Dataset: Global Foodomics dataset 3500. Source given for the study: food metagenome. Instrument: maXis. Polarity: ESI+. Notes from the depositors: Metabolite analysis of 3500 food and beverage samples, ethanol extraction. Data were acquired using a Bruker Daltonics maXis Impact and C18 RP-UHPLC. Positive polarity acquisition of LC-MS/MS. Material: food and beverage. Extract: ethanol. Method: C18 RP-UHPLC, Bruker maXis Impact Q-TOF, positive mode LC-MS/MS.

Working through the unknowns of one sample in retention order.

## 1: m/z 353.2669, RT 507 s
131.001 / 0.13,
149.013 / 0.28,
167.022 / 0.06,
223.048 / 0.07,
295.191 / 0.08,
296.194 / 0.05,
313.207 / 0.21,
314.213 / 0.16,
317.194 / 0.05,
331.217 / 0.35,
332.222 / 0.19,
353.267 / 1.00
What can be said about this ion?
The ion is C19H38NaO4+. This ion alone may not settle the call. Some main peaks are unassigned, so the spectrum may be mixed.

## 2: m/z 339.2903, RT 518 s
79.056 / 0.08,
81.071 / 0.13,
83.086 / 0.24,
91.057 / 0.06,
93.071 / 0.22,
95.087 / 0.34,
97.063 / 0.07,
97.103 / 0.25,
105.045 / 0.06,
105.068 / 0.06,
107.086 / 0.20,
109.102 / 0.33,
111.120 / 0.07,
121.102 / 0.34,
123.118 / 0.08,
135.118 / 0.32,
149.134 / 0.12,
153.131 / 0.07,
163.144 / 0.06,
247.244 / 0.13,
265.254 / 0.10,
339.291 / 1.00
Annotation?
The ion is C21H39O3+. Confidence 1.00.
Peaks: 339.291 C21H39O3+ (precursor) | 265.254 C18H33O+ (C3H6O2 lost) | 247.244 C18H31+ (C3H8O3 lost) | 149.134 C11H17+ | 135.118 C10H15+ | 121.102 C9H13+ | 109.102 C8H13+ | 107.086 C8H11+ | 93.071 C7H9+ | 83.086 C6H11+ | 81.071 C6H9+

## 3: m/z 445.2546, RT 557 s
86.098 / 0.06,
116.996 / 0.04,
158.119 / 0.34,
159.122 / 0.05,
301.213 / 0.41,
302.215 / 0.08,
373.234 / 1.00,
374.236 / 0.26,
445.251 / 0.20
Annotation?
Ranked ion formulas (unconfirmed): C21H37N2O8+, score 0.24. Fragments with one fitting formula: 158.119 C8H16NO2+.

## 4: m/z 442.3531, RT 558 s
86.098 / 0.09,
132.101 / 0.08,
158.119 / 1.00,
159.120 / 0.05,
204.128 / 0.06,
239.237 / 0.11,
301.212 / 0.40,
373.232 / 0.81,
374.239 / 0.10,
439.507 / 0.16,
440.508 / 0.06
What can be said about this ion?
Ion formula probably C25H48NO5+. Some main peaks are unassigned, so the spectrum may be mixed.

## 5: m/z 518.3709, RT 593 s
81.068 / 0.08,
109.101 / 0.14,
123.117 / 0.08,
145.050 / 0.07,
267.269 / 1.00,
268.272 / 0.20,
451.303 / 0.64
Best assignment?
Ion C27H52NO8+, likely [M+NH4]+ of C27H48O8; structure open. This ion alone may not settle the call. Confidence 0.72.
Peaks: 267.269 C18H35O+ | 145.050 C6H9O4+ | 123.117 C9H15+ | 109.101 C8H13+

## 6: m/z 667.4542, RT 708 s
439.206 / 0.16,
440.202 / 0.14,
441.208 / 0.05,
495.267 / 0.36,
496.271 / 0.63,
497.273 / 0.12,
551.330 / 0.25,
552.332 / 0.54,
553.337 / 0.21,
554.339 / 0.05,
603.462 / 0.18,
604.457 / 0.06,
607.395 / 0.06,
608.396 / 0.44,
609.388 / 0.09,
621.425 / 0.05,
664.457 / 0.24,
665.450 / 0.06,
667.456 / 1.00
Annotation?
Ranked ion formulas (unconfirmed): C36H63N2O9+, score 0.08.
